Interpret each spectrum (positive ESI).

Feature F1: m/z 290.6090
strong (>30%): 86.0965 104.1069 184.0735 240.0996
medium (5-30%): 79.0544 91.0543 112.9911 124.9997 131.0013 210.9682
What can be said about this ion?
Small ions: 86.0965 C5H12N+, 79.0544 C6H7+. Retention 361 s.

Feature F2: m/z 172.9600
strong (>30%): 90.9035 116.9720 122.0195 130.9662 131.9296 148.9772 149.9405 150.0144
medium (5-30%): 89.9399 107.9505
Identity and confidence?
Likely inorganic or metal-containing ion. Estimated probability 0.80. Retention 373 s.

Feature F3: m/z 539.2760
strong (>30%): 98.9842 [H4O4P+] 155.0103 [C3H8O5P+] 293.2263 [C22H29+] 311.2361
medium (5-30%): 104.1069 131.0855 [C10H11+] 159.1166 [C12H15+] 171.1166 [C13H15+] 213.1638 [C16H21+] 385.2741 [C25H37O3+]
Which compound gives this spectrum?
Best ion formula, uncertain: C28H44O8P+. Another ion of the same compound would help confirm this. Estimated probability 0.61. Retention 373 s.

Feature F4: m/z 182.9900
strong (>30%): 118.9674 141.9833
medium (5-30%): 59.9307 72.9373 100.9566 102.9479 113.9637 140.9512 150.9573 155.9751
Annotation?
Likely inorganic or metal-containing ion. Estimated probability 0.80. Retention 381 s.

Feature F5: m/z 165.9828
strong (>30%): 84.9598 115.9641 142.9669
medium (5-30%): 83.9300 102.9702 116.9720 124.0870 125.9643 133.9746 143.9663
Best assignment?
Likely inorganic or metal-containing ion. Estimated probability 0.80. Retention 382 s.

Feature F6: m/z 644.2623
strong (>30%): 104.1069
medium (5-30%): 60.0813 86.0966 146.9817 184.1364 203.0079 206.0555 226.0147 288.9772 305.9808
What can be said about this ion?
Small ions: 104.1069 C5H14NO+, 86.0966 C5H12N+, 60.0813 C3H10N+. Possible markers: 104.1069 (choline), 86.0966 (leucine or isoleucine immonium). Retention 384 s.

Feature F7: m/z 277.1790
strong (>30%): 235.1694 [C15H23O2+ loss of C2H2O] 277.1798 [C17H25O3+ (precursor)]
medium (5-30%): 63.9496 64.0199 70.0704 107.0490 [C7H7O+] 129.8515 152.0558
Identity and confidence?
Best ion formula, uncertain: C17H25O3+. Estimated probability 0.50. Retention 392 s.

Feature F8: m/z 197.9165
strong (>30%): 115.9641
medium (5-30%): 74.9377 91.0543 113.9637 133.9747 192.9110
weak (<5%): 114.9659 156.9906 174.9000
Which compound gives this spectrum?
Likely inorganic or metal-containing ion. Estimated probability 0.80. Retention 396 s.

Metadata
Source: Mus musculus
MS platform: Q Exactive
Preparation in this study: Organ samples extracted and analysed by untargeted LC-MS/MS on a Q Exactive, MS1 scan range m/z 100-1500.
Sex: female
Dataset: ABX 3D Mouse Plates 22-28
MassIVE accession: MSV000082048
